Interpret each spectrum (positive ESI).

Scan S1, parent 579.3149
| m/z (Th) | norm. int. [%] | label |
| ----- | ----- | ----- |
| 70.066 | 35.67 | C4H8N+ |
| 86.097 | 24.96 | C5H12N+ |
| 155.081 | 13.35 | C7H11N2O2+ |
| 183.149 | 37.96 | C10H19N2O+ |
| 211.144 | 14.70 | C11H19N2O2+ |
| 240.170 | 22.44 | C12H22N3O2+ |
| 261.221 | 27.47 | C18H29O+ |
| 307.140 | 33.18 | C14H19N4O4+ |
| 335.134 | 75.93 | C15H19N4O5+ |
| 353.267 | 14.07 | C17H33N6O2+ |
| 420.223 | 100.00 | C20H30N5O5+ loss of C7H13NO3 |
| 448.219 | 52.39 | C21H30N5O6+ loss of C6H13NO2 |
| 533.309 | 22.23 | C26H41N6O6+ loss of CH2O2 |
| 561.304 | 13.73 | C27H41N6O7+ loss of H2O |
Ion C27H43N6O8+, likely [M+H]+ of C27H42N6O8; structure open. Confidence 0.86. Eluted at 6.4 min.

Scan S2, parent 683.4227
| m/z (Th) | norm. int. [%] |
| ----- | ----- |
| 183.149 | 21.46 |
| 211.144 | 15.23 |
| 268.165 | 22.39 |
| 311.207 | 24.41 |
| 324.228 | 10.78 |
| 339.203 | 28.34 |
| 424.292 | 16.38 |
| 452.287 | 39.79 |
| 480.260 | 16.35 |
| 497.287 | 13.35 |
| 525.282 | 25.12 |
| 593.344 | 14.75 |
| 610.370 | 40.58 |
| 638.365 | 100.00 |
Neutral losses: C2H7N to 638.365. Ranked ion formulas (unconfirmed): C34H59N4O10+ (score 0.18, explains 100%). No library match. Eluted at 6.5 min.

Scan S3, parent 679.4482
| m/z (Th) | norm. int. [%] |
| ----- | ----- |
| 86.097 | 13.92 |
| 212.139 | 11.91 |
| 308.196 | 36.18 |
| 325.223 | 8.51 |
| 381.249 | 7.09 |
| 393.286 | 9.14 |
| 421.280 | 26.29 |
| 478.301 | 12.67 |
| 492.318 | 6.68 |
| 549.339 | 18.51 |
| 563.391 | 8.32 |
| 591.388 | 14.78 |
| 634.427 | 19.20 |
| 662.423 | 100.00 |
Neutral losses: NH3 to 662.423, CH3NO to 634.427. Ranked ion formulas (unconfirmed): C32H63N4O11+ (score 0.66, explains 97%). If C32H63N4O11+: fragments: 662.423 C32H60N3O11+, 634.427 C31H60N3O10+, 563.391 C28H55N2O9+, 549.339 C26H49N2O10+, 492.318 C24H46NO9+, 478.301 C23H44NO9+, 421.280 C21H41O8+, 381.249 C18H37O8+, 308.196 C16H26N3O3+, 212.139 C10H18N3O2+, 86.097 C5H12N+. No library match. Eluted at 6.4 min.

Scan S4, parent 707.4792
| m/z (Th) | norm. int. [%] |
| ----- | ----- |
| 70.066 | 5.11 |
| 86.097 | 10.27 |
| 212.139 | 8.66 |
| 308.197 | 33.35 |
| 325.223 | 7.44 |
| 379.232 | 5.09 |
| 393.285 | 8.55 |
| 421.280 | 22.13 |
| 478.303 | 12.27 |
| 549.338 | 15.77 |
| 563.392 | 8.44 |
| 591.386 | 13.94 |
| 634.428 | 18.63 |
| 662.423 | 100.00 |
Neutral losses: C2H7N to 662.423. Small ions: 86.097 C5H12N+. Formula: undetermined. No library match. Eluted at 6.4 min.

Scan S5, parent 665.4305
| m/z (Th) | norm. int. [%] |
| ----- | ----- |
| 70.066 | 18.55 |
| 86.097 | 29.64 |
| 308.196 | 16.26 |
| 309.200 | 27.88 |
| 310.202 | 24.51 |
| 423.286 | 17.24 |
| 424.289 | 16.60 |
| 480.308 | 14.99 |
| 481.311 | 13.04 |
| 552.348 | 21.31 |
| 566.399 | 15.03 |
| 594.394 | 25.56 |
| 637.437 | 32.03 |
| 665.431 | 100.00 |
Neutral losses: CO to 637.437. Small ions: 86.097 C5H12N+. Possible markers: 86.097 (leucine or isoleucine immonium). Formula: undetermined. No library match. Eluted at 6.4 min.

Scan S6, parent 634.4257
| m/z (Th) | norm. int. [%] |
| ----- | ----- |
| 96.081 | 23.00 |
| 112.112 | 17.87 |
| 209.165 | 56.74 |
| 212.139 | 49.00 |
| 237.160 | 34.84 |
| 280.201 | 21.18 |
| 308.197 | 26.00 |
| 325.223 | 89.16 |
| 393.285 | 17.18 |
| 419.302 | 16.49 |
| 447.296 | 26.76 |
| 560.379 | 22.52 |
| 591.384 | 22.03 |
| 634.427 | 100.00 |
Small ions: 112.112 C7H14N+, 96.081 C6H10N+. Formula: undetermined. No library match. Eluted at 6.4 min.

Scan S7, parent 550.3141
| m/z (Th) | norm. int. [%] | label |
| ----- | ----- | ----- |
| 57.071 | 2.75 |  |
| 58.066 | 3.43 |  |
| 59.074 | 5.55 |  |
| 71.086 | 3.28 |  |
| 86.097 | 9.64 | C5H12N+ |
| 97.102 | 2.66 |  |
| 104.107 | 79.05 | C5H14NO+ |
| 124.999 | 2.55 |  |
| 184.073 | 100.00 | C5H15NO4P+ |
| 331.104 | 3.14 |  |
| 424.211 | 16.97 | C18H35NO8P+ loss of C8H14O |
| 440.692 | 2.56 |  |
| 516.306 | 13.27 |  |
| 550.308 | 7.66 | precursor |
Tentatively the lipid LPC 18:3;O2 (C26H48NO9P, [M+H]+). Confidence 0.77. Eluted at 6.7 min.

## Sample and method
Organism: Saponaria officinalis
MS platform: Orbitrap Fusion
Material: leaf
Setting: botanical garden, adult live plants
Study: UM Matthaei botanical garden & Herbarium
Keywords: Plant peptides
